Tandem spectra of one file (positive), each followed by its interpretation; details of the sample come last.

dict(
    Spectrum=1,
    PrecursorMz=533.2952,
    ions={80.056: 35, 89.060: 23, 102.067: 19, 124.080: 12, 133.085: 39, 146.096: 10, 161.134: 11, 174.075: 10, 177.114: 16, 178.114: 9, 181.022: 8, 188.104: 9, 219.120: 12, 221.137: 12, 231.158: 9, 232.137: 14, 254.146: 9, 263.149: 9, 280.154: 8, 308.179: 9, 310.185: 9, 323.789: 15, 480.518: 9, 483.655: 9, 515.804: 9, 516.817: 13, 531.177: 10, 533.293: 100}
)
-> Tentative composition C26H45O11+. Retention time: 4.1 min.

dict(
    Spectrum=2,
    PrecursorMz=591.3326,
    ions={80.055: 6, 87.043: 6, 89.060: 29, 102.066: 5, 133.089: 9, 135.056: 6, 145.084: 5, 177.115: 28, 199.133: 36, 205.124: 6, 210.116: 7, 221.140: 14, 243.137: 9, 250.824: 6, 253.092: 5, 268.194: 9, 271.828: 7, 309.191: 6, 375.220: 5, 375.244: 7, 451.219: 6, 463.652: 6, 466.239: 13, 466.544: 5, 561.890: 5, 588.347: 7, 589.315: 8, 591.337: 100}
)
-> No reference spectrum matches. No confident formula. By mass alone: 102.066 C3H8N3O+, 89.060 C4H9O2+, 87.043 C4H7O2+. Retention time: 4.2 min.

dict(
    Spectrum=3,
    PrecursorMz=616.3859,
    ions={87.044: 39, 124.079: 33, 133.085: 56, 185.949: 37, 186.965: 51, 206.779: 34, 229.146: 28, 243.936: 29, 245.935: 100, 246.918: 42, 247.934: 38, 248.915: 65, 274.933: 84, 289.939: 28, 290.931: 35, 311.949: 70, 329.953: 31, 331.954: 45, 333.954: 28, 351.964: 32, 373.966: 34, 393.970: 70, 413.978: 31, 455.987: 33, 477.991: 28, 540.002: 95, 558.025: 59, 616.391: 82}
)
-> Tentative composition C28H58NO13+. This scan alone may not settle the call. Some main peaks are unassigned, so the spectrum may be mixed. Retention time: 4.2 min.

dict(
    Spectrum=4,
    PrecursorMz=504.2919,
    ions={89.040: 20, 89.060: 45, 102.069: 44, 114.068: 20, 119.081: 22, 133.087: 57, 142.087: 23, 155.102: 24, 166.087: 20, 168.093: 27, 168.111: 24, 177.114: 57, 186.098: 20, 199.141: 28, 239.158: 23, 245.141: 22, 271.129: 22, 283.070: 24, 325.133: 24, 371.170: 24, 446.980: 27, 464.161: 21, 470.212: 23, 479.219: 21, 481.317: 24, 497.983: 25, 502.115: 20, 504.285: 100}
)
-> Tentative composition C26H43NNaO7+. Retention time: 4.1 min.

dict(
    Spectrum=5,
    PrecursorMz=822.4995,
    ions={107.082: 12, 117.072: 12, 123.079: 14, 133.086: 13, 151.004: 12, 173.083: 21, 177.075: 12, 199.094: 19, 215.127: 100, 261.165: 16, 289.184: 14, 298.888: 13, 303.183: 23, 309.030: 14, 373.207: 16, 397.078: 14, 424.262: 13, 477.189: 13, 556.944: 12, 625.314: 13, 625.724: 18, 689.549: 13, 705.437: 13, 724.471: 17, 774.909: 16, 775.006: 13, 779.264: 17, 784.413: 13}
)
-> Tentative composition C37H76NO18+. This scan alone may not settle the call. Retention time: 4.1 min.

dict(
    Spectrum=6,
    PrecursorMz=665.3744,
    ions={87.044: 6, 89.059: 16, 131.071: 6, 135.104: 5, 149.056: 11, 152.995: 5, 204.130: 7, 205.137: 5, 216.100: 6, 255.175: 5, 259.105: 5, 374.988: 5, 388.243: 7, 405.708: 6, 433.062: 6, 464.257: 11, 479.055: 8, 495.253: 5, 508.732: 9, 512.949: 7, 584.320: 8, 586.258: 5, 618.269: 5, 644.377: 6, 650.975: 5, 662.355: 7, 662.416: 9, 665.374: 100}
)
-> Tentative composition C32H57O14+. This scan alone may not settle the call. Retention time: 4.2 min.

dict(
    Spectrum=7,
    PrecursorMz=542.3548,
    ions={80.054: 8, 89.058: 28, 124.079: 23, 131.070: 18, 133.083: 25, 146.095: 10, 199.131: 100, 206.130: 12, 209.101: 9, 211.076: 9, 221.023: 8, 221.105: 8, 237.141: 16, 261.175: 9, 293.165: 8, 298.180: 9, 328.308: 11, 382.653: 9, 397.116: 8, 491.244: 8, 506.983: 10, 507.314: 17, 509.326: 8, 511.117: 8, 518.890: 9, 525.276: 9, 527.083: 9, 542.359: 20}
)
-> Tentative composition C25H52NO11+. This scan alone may not settle the call. Retention time: 4.1 min.

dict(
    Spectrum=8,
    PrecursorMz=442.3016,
    ions={87.043: 12, 89.058: 6, 96.080: 6, 117.092: (9, "C6H13O2+"), 119.087: 9, 143.106: (100, "C8H15O2+"), 160.080: 6, 162.135: 7, 177.112: (10, "C8H17O4+"), 185.023: 6, 193.051: 8, 201.974: 6, 213.151: (11, "C15H19N+•"), 231.104: 16, 234.227: 6, 260.056: 7, 306.190: 8, 319.178: 6, 381.176: 6, 399.228: 6, 407.282: 9, 410.312: 7, 419.106: 7, 425.222: 6, 425.281: 15, 426.277: 15, 426.318: 8, 427.272: 6}
)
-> [M+NH4]+ of C20H40O9, probably CCCCCC(=O)OCCOCCOCCOCCOCCOCCOCCO. Class: Fatty Acyls. This scan alone may not settle the call. Retention time: 4.2 min.
Chance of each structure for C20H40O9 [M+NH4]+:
CCCCCC(=O)OCCOCCOCCOCCOCCOCCOCCO 0.70
other 0.30

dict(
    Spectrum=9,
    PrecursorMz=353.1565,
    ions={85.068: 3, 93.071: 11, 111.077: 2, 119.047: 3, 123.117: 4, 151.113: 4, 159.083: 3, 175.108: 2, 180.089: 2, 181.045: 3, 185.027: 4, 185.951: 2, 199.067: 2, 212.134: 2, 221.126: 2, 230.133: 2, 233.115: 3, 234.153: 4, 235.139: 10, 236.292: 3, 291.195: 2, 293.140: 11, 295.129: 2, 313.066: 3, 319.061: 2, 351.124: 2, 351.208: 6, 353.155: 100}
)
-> Tentative composition C16H26NaO7+. This scan alone may not settle the call. Retention time: 4.2 min.

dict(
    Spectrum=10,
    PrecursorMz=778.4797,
    ions={87.043: 8, 89.059: (11, "C4H9O2+"), 137.094: 6, 211.086: 6, 215.127: (100, "C11H19O4+"), 241.147: (21, "C16H19NO+•"), 259.095: (8, "C15H15O4+"), 262.117: 9, 285.162: (10, "C22H21+"), 303.181: (9, "C15H27O6+"), 313.989: 7, 317.089: 8, 343.170: (9, "C24H23O2+"), 347.208: 8, 352.147: 7, 373.099: 6, 443.186: 6, 477.996: 7, 479.302: 7, 554.134: 7, 563.036: 7, 594.191: 9, 711.987: 7, 721.301: 7, 755.055: 6, 761.467: 8, 776.029: 9, 778.474: (59, "C35H72NO17+ precursor")}
)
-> Ion formula C35H72NO17+; adduct and structure open. This scan alone may not settle the call. Retention time: 4.0 min.

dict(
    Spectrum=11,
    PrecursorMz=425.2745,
    ions={113.034: 7, 119.004: 4, 133.088: 16, 143.107: (100, "C8H15O2+"), 147.113: 8, 149.011: 6, 209.048: 6, 221.131: (7, "C17H17+"), 230.115: 4, 247.135: 7, 277.175: 6, 293.164: 4, 295.192: 7, 356.115: 5, 362.833: 6, 364.257: 7, 365.192: 5, 399.035: 5, 403.144: 5, 423.280: 10, 425.280: 6}
)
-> Tentative composition C20H41O9+. This scan alone may not settle the call. Retention time: 4.2 min.

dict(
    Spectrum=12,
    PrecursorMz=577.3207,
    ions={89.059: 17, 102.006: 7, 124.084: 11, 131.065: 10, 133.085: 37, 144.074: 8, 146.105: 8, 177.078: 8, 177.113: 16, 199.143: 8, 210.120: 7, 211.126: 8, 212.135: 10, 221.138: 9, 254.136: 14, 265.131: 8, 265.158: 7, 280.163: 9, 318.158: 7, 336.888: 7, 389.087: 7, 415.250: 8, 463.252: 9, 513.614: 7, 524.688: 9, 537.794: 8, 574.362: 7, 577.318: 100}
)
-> Tentative composition C28H49O12+. This scan alone may not settle the call. Retention time: 4.1 min.

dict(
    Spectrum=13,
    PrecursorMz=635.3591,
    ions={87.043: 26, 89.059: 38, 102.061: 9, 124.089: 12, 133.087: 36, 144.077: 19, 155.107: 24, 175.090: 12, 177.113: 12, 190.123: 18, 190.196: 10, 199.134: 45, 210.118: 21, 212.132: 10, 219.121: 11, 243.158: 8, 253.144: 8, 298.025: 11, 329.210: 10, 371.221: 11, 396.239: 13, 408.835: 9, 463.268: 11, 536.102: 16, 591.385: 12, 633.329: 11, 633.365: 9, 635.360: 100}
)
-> Tentative composition C29H56NaO13+. This ion alone may not settle the call. Retention time: 4.2 min.

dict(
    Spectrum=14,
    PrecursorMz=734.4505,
    ions={89.061: 7, 123.081: 6, 125.096: (11, "C8H13O+"), 133.085: (11, "C6H13O3+"), 177.112: (9, "C8H17O4+"), 215.127: (98, "C11H19O4+"), 216.128: 6, 241.137: 8, 259.155: (29, "C13H23O5+"), 301.146: 8, 303.175: (18, "C22H23O+"), 369.195: 6, 392.238: (7, "C29H30N+"), 416.242: 7, 425.128: 8, 443.702: 9, 548.601: 7, 567.337: 7, 569.800: 6, 599.853: 7, 645.370: (7, "C29H57O15+ (loss of C4H11NO)"), 664.341: 6, 675.709: 7, 699.413: (12, "C33H63O15+ (loss of H2O + NH3)"), 699.450: 7, 700.426: 9, 717.429: (14, "C33H65O16+ (loss of NH3)"), 734.447: (100, "C33H68NO16+ precursor")}
)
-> Ion C33H68NO16+, likely [M+NH4]+ of C33H64O16; structure open. This scan alone may not settle the call. Retention time: 4.0 min.
Chance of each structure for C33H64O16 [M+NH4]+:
O=C(O)CCCCCCCC(=O)OCCOCCOCCOCCOCCOCCOCCOCCOCCOCCOCCOCCO (in silico) 0.16
other 0.84

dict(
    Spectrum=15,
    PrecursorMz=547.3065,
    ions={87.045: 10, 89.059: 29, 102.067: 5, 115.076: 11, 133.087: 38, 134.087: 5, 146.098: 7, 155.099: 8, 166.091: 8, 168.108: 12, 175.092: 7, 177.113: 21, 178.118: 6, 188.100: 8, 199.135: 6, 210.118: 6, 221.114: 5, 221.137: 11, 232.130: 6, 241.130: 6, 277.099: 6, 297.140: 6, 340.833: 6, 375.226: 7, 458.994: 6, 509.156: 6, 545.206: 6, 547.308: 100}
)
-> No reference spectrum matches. No confident formula. By mass alone: 133.087 C6H13O3+, 89.059 C4H9O2+. Retention time: 4.1 min.

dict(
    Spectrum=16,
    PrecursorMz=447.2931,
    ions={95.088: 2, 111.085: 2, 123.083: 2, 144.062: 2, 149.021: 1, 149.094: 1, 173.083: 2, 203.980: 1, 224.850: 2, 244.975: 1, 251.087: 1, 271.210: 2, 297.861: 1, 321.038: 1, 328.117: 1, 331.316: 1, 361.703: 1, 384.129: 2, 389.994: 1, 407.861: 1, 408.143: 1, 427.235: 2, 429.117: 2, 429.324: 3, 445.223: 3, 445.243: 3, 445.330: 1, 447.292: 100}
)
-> Tentative composition C21H44NaO8+. This ion alone may not settle the call. Retention time: 4.1 min.

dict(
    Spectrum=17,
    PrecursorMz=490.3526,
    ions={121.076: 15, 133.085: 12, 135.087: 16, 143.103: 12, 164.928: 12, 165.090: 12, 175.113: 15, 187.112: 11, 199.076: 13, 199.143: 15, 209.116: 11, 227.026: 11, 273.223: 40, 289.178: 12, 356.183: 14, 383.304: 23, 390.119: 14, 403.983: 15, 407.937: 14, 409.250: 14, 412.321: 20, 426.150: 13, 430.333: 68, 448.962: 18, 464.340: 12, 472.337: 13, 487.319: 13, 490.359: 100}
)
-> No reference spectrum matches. No confident formula. By mass alone: 121.076 C7H9N2+. Retention time: 4.3 min.

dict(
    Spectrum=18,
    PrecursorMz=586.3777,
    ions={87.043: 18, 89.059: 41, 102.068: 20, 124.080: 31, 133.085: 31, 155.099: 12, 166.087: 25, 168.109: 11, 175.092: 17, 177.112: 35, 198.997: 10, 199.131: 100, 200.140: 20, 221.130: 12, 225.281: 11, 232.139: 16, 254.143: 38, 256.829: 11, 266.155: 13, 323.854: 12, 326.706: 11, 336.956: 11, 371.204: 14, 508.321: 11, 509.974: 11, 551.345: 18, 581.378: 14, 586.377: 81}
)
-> Tentative composition C27H56NO12+. This scan alone may not settle the call. Retention time: 4.1 min.

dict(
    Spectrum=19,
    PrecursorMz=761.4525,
    ions={115.071: 8, 125.097: 8, 133.090: 14, 171.100: 9, 177.112: (17, "C8H17O4+"), 215.128: (100, "C11H19O4+"), 216.134: 14, 222.099: 6, 248.945: 8, 249.978: 7, 259.148: (16, "C20H19+"), 275.046: 8, 289.177: 12, 355.186: 6, 371.220: (8, "C23H31O4+"), 411.175: 8, 445.231: 7, 464.289: 8, 473.958: 7, 479.289: 8, 539.214: (8, "C19H39O17+"), 548.713: 6, 655.396: 8, 684.097: 8, 714.180: 6, 743.432: 26, 744.484: 9, 748.224: 7}
)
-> Ion C35H69O17+, likely [M+H]+ of C35H68O17; structure open. This scan alone may not settle the call. Retention time: 4.1 min.
Chance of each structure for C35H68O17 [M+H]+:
O=C(O)CCCCCCCC(=O)OCCOCCOCCOCCOCCOCCOCCOCCOCCOCCOCCOCCOCCO (in silico) 0.15
other 0.85

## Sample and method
Source: Homo sapiens
Mass spectrometer: maXis
Preparation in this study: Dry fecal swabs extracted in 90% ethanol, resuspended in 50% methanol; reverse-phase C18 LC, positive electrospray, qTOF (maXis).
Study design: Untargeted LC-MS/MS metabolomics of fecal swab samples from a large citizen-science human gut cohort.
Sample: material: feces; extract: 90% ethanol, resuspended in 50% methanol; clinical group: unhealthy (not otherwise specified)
Dataset: AmericanGut3K dataset
